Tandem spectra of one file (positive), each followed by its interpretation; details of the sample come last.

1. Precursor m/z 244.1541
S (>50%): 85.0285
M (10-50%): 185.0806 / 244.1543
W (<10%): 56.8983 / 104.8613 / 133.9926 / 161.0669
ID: Best ion formula, uncertain: C12H22NO4+. Estimated probability 0.72. Retention 1.1 min.
Peaks:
- 85.0285: C4H5O2+
- 185.0806: C9H13O4+
- 244.1543: C12H22NO4+ precursor

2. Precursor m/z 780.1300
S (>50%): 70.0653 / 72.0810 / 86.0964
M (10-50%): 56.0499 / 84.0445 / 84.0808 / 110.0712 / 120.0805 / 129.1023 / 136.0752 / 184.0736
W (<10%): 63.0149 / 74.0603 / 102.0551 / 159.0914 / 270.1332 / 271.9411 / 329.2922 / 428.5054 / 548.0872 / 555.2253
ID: Small ions: 159.0914 C10H11N2+, 136.0752 C8H10NO+, 129.1023 C6H13N2O+, 120.0805 C8H10N+, 110.0712 C5H8N3+, 102.0551 C4H8NO2+, 86.0964 C5H12N+, 84.0808 C5H10N+, 84.0445 C4H6NO+, 74.0603 C3H8NO+, 72.0810 C4H10N+, 70.0653 C4H8N+, 56.0499 C3H6N+. Commonly read as 136.0752 (tyrosine immonium), 120.0805 (phenylalanine immonium), 110.0712 (histidine immonium), though other structures fit. Retention 4.8 min.

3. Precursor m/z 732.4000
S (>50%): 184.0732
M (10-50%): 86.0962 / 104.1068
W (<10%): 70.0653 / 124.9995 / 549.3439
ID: Small ions: 104.1068 C5H14NO+, 86.0962 C5H12N+, 70.0653 C4H8N+. Commonly read as 104.1068 (choline), though other structures fit. Retention 6.0 min.

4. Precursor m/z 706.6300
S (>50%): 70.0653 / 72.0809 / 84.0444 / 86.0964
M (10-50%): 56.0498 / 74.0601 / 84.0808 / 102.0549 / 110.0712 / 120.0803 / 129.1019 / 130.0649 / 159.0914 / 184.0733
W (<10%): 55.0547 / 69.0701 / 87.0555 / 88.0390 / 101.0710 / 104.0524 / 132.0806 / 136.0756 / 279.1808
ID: Small ions: 159.0914 C10H11N2+, 136.0756 C8H10NO+, 132.0806 C9H10N+, 130.0649 C9H8N+, 129.1019 C6H13N2O+, 120.0803 C8H10N+, 110.0712 C5H8N3+, 102.0549 C4H8NO2+, 101.0710 C4H9N2O+, 87.0555 C3H7N2O+, 86.0964 C5H12N+, 84.0808 C5H10N+, 84.0444 C4H6NO+, 74.0601 C3H8NO+, 72.0809 C4H10N+, 70.0653 C4H8N+, 56.0498 C3H6N+. Commonly read as 159.0914 (tryptophan immonium), 130.0649 (indole methylene), 120.0803 (phenylalanine immonium), though other structures fit. Retention 5.0 min.

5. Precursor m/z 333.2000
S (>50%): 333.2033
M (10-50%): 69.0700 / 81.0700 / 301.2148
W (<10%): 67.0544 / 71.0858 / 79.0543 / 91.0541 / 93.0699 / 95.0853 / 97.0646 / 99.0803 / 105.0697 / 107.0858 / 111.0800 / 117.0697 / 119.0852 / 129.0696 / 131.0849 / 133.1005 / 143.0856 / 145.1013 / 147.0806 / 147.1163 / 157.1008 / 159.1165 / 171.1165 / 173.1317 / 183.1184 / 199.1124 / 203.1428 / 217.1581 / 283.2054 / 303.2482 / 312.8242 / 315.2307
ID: Small ions: 173.1317 C13H17+, 171.1165 C13H15+, 159.1165 C12H15+, 157.1008 C12H13+, 147.1163 C11H15+, 145.1013 C11H13+, 143.0856 C11H11+, 133.1005 C10H13+, 131.0849 C10H11+, 129.0696 C10H9+, 119.0852 C9H11+, 117.0697 C9H9+, 111.0800 C7H11O+, 107.0858 C8H11+, 105.0697 C8H9+, 99.0803 C6H11O+, 97.0646 C6H9O+, 95.0853 C7H11+, 93.0699 C7H9+, 91.0541 C7H7+, 81.0700 C6H9+, 79.0543 C6H7+, 71.0858 C5H11+, 69.0700 C5H9+, 67.0544 C5H7+. Commonly read as 91.0541 (benzyl or tropylium), though other structures fit. Retention 5.3 min.

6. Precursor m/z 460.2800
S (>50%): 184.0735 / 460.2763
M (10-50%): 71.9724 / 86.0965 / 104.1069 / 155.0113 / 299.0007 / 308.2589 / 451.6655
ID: Small ions: 104.1069 C5H14NO+, 86.0965 C5H12N+. Commonly read as 104.1069 (choline), though other structures fit. Retention 6.0 min.

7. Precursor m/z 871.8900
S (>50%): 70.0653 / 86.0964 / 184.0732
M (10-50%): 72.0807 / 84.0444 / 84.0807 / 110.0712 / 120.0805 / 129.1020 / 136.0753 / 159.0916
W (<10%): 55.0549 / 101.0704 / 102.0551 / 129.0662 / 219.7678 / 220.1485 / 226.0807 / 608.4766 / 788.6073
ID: Small ions: 159.0916 C10H11N2+, 136.0753 C8H10NO+, 129.1020 C6H13N2O+, 129.0662 C5H9N2O2+, 120.0805 C8H10N+, 110.0712 C5H8N3+, 102.0551 C4H8NO2+, 101.0704 C4H9N2O+, 86.0964 C5H12N+, 84.0807 C5H10N+, 84.0444 C4H6NO+, 72.0807 C4H10N+, 70.0653 C4H8N+. Commonly read as 136.0753 (tyrosine immonium), 120.0805 (phenylalanine immonium), 110.0712 (histidine immonium), though other structures fit. Retention 5.5 min.

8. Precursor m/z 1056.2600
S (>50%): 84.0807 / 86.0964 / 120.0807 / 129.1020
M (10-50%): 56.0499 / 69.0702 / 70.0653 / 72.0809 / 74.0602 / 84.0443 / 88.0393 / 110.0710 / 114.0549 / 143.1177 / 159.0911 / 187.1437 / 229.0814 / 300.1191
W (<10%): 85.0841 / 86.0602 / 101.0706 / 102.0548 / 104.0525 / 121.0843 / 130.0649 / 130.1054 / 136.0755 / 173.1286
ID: Small ions: 159.0911 C10H11N2+, 143.1177 C7H15N2O+, 136.0755 C8H10NO+, 129.1020 C6H13N2O+, 120.0807 C8H10N+, 114.0549 C5H8NO2+, 110.0710 C5H8N3+, 102.0548 C4H8NO2+, 101.0706 C4H9N2O+, 88.0393 C3H6NO2+, 86.0964 C5H12N+, 86.0602 C4H8NO+, 84.0807 C5H10N+, 84.0443 C4H6NO+, 74.0602 C3H8NO+, 72.0809 C4H10N+, 70.0653 C4H8N+, 69.0702 C5H9+, 56.0499 C3H6N+. Commonly read as 120.0807 (phenylalanine immonium), 110.0710 (histidine immonium), 86.0964 (leucine or isoleucine immonium), though other structures fit. Retention 4.2 min.

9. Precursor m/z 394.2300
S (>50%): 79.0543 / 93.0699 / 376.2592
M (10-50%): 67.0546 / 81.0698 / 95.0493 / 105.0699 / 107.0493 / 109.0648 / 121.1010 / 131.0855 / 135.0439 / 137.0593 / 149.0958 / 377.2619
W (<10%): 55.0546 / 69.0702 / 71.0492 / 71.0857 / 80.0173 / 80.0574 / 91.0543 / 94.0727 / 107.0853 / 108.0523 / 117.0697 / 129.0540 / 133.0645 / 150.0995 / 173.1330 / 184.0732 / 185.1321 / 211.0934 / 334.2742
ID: Small ions: 149.0958 C10H13O+, 131.0855 C10H11+, 121.1010 C9H13+, 117.0697 C9H9+, 109.0648 C7H9O+, 107.0853 C8H11+, 107.0493 C7H7O+, 105.0699 C8H9+, 95.0493 C6H7O+, 93.0699 C7H9+, 91.0543 C7H7+, 81.0698 C6H9+, 79.0543 C6H7+, 71.0857 C5H11+, 71.0492 C4H7O+, 69.0702 C5H9+, 67.0546 C5H7+, 55.0546 C4H7+. Retention 5.3 min.

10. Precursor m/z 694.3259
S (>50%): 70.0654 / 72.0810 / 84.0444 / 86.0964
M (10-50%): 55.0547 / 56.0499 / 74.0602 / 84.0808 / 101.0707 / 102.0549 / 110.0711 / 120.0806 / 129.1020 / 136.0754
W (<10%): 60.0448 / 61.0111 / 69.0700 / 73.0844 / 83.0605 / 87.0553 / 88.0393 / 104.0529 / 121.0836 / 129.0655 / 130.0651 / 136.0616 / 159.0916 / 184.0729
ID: Small ions: 159.0916 C10H11N2+, 136.0754 C8H10NO+, 136.0616 C5H6N5+, 130.0651 C9H8N+, 129.1020 C6H13N2O+, 129.0655 C5H9N2O2+, 120.0806 C8H10N+, 110.0711 C5H8N3+, 102.0549 C4H8NO2+, 101.0707 C4H9N2O+, 88.0393 C3H6NO2+, 87.0553 C3H7N2O+, 86.0964 C5H12N+, 84.0808 C5H10N+, 84.0444 C4H6NO+, 74.0602 C3H8NO+, 72.0810 C4H10N+, 70.0654 C4H8N+, 69.0700 C5H9+, 60.0448 C2H6NO+, 56.0499 C3H6N+, 55.0547 C4H7+. Commonly read as 120.0806 (phenylalanine immonium), 110.0711 (histidine immonium), 84.0808 (lysine or pipecolate immonium), though other structures fit. Retention 4.5 min.

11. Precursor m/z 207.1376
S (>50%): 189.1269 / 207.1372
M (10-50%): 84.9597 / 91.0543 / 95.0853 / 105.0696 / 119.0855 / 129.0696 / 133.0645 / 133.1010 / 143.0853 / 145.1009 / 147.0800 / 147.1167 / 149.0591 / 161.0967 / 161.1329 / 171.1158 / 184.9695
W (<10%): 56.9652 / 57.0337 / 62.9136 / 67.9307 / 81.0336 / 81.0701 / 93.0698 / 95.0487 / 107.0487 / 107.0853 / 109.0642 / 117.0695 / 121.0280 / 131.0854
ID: Likely formula C13H18O2 ([M+H]+, ion C13H19O2+). Estimated probability 0.76. Retention 3.6 min.
Structure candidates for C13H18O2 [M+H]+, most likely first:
- 0.04 5-[2-(2-bicyclo[2.2.1]hept-3-enyl)ethyl]oxolan-2-one, O=C1CCC(CCC2C=C3CCC2C3)O1
- 0.04 CC1=CC23OC(=O)CC2CCCC3CC1
- 0.04 spiro[adamantane-2,5'-oxolane]-2'-one, O=C1CCC2(O1)C1CC3CC(C1)CC2C3
- 0.88 something else
Peaks:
- 57.0337: C3H5O+
- 81.0336: C5H5O+
- 81.0701: C6H9+
- 91.0543: C7H7+
- 93.0698: C7H9+
- 95.0487: C6H7O+
- 95.0853: C7H11+
- 105.0696: C8H9+
- 107.0487: C7H7O+
- 107.0853: C8H11+
- 109.0642: C7H9O+
- 117.0695: C9H9+
- 119.0855: C9H11+
- 121.0280: C7H5O2+
- 129.0696: C10H9+
- 131.0854: C10H11+
- 133.0645: C9H9O+
- 133.1010: C10H13+
- 143.0853: C11H11+
- 145.1009: C11H13+
- 147.0800: C10H11O+
- 147.1167: C11H15+
- 149.0591: C9H9O2+
- 161.0967: C11H13O+
- 161.1329: C12H17+
- 171.1158: C13H15+
- 189.1269: C13H17O+
- 207.1372: C13H19O2+ precursor

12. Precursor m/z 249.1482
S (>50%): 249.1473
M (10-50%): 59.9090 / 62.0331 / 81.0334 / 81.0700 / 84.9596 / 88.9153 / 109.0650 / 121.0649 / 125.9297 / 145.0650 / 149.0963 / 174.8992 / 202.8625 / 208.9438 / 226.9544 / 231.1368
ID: Best ion formula, uncertain: C15H21O3+. Retention 4.3 min.

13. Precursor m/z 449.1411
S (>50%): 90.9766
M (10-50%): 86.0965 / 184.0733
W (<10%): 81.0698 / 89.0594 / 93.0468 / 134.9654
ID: Small ions: 89.0594 C4H9O2+, 86.0965 C5H12N+, 81.0698 C6H9+. Retention 8.3 min.

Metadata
Species: Mus musculus
Mass spectrometer: Q Exactive
Preparation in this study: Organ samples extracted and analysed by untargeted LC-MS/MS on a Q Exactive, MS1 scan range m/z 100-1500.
Material: heart
Sex: female
Study: ABX 3D Mouse Plates 22-28
